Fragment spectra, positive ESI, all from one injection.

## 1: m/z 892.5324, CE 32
# INTENSE [> 40 %]
892.5306 [precursor], 709.4651
# MODERATE [10–40 %]
833.4575 [C43H71NaO12P+ (C3H9N lost)], 184.0728, 86.0963 [C5H12N+]
# FAINT [≤ 10 %]
710.4684, 663.4232, 146.9815 [C2H5NaO4P+], 124.9995, 71.0729
Identity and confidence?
Likely the lipid PC 38:6;O4 (C46H80NO12P, [M+Na]+). Estimated probability 0.70. RT 369 s.

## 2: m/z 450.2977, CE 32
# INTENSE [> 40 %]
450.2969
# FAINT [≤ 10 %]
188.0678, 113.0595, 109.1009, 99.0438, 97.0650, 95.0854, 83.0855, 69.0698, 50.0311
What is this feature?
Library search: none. No formula scored well. By mass alone: 109.1009 C8H13+, 95.0854 C7H11+, 83.0855 C6H11+, 69.0698 C5H9+. RT 369 s.

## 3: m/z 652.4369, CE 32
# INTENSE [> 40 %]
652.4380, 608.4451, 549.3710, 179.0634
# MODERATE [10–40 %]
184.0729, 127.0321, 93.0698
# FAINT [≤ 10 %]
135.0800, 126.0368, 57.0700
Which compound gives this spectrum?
Best ion formula, uncertain: C33H65NO9P+. What was isolated is the M+2 isotope of that ion. RT 369 s.

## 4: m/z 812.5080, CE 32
# INTENSE [> 40 %]
184.0728
# MODERATE [10–40 %]
124.9995, 86.0963 [C5H12N+]
# FAINT [≤ 10 %]
794.5172, 60.0808 [C3H10N+]
Best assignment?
Best ion formula, uncertain: C41H76NNaO11P+. Likely class: Glycerophospholipids. This scan alone may not settle the call. Estimated probability 0.75. RT 370 s.

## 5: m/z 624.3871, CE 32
# INTENSE [> 40 %]
624.3883 [precursor], 184.0728 [C5H15NO4P+]
# MODERATE [10–40 %]
124.9995 [C2H6O4P+], 86.0963 [C5H12N+]
# FAINT [≤ 10 %]
60.0808 [C3H10N+]
Identity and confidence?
A weak lead: PC 22:1;O2, C30H58NO10P, [M+H]+. Estimated probability 0.94. RT 370 s.

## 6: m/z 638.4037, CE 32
# INTENSE [> 40 %]
638.4031 [precursor], 184.0729 [C5H15NO4P+]
# MODERATE [10–40 %]
124.9995 [C2H6O4P+], 86.0963 [C5H12N+]
# FAINT [≤ 10 %]
60.0808 [C3H10N+]
Which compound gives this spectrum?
A weak lead: PC 23:1;O2, C31H60NO10P, [M+H]+. Estimated probability 0.64. RT 371 s.

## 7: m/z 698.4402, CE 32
# INTENSE [> 40 %]
184.0728
# MODERATE [10–40 %]
698.4391 [precursor], 124.9995, 86.0962 [C5H12N+]
# FAINT [≤ 10 %]
60.0808 [C3H10N+]
Best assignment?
Best ion formula, uncertain: C35H66NNaO9P+. This ion alone may not settle the call. Estimated probability 0.81. RT 371 s.

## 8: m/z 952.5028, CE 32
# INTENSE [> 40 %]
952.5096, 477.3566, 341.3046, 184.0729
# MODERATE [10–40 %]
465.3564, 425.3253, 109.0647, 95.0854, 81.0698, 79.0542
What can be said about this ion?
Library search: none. No formula scored well. By mass alone: 95.0854 C7H11+, 81.0698 C6H9+, 79.0542 C6H7+. RT 371 s.

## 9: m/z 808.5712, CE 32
# INTENSE [> 40 %]
184.0729 [C5H15NO4P+]
# MODERATE [10–40 %]
808.5756 [precursor], 124.9995 [C2H6O4P+], 86.0963 [C5H12N+]
# FAINT [≤ 10 %]
60.0809 [C3H10N+]
Best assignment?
Tentatively CCCCCCCCCCCCCCCC(=O)OCC(COP(=O)([O-])OCC[N+](C)(C)C)OC(=O)CCCCCCCC1OOC(CCCCCCCC)O1 or a related isomer (C42H82NO11P, [M+H]+). Likely class: Glycerophospholipids. Estimated probability 0.53. RT 372 s.
Candidates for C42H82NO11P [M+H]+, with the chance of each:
- CCCCCCCCCCCCCCCC(=O)OCC(COP(=O)([O-])OCC[N+](C)(C)C)OC(=O)CCCCCCCC1OOC(CCCCCCCC)O1 0.33
- not listed 0.67

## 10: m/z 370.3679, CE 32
# INTENSE [> 40 %]
370.3673 [precursor], 311.2940 [C20H39O2+ (C3H9N lost)]
# MODERATE [10–40 %]
353.3421 [C23H45O2+ (NH3 lost)]
# FAINT [≤ 10 %]
71.0855 [C5H11+], 69.0697 [C5H9+], 57.0700 [C4H9+]
Annotation?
[M]+ of C23H48NO2; probably Choline stearate, CCCCCCCCCCCCCCCCCC(=O)OCC[N+](C)(C)C or a near isomer. Likely class: Organonitrogen compounds. Estimated probability 0.77. RT 373 s.
Candidates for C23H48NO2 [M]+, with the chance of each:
- Choline stearate, CCCCCCCCCCCCCCCCCC(=O)OCC[N+](C)(C)C 0.77
- not listed 0.23

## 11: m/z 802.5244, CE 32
# INTENSE [> 40 %]
184.0728 [C5H15NO4P+]
# MODERATE [10–40 %]
802.5229 [precursor], 124.9996 [C2H6O4P+], 86.0963 [C5H12N+]
# FAINT [≤ 10 %]
60.0809 [C3H10N+]
Annotation?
Best ion formula, uncertain: C42H77NO11P+. Estimated probability 0.79. RT 373 s.

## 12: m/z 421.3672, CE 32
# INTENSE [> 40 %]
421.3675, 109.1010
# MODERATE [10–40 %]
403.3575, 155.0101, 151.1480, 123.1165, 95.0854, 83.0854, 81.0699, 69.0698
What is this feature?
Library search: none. No formula scored well. Mass differences fit H2O to 403.3575. By mass alone: 151.1480 C11H19+, 109.1010 C8H13+, 95.0854 C7H11+, 83.0854 C6H11+, 81.0699 C6H9+, 69.0698 C5H9+. RT 373 s.

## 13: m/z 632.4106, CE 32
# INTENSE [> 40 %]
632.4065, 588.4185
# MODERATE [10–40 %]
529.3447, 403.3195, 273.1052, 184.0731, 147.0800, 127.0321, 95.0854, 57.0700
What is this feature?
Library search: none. No formula scored well. Mass differences fit CO2 to 588.4185. By mass alone: 95.0854 C7H11+, 57.0700 C4H9+. RT 373 s.

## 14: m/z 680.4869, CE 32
# INTENSE [> 40 %]
184.0729 [C5H15NO4P+]
# MODERATE [10–40 %]
680.4883 [precursor], 124.9996 [C2H6O4P+], 86.0963 [C5H12N+]
# FAINT [≤ 10 %]
60.0809 [C3H10N+]
What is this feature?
Best ion formula, uncertain: C35H71NO9P+. Estimated probability 0.68. RT 374 s.

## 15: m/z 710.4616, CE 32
# INTENSE [> 40 %]
184.0729 [C5H15NO4P+]
# MODERATE [10–40 %]
660.4238 [C34H63NO9P+ (CH6O2 lost)], 124.9995 [C2H6O4P+], 86.0963 [C5H12N+]
# FAINT [≤ 10 %]
60.0808 [C3H10N+]
Best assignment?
Best ion formula, uncertain: C35H69NO11P+. This ion alone may not settle the call. Estimated probability 0.64. RT 375 s.

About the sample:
Organism: Mus musculus
Mass spectrometer: Thermo Q Exactive HF hybrid Orbitrap
Medium: standard chow diet
Material: liver
Project: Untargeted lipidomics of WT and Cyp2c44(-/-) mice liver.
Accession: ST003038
